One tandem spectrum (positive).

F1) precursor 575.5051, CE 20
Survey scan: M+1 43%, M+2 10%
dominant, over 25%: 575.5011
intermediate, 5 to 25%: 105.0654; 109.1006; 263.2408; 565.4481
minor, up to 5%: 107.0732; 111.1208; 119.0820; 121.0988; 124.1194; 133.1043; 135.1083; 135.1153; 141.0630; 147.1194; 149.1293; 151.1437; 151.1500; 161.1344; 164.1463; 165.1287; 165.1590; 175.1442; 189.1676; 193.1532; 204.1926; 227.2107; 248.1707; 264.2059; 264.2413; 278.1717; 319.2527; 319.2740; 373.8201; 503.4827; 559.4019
Tentative composition C37H67O4+. A better scan would help confirm this. RT = 221 s

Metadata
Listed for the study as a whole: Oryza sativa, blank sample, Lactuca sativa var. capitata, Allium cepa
Mass spectrometer: Waters Xevo G2 Q-Tof
Sample metadata: organism: Allium sativum; tissue: rhizome
Project: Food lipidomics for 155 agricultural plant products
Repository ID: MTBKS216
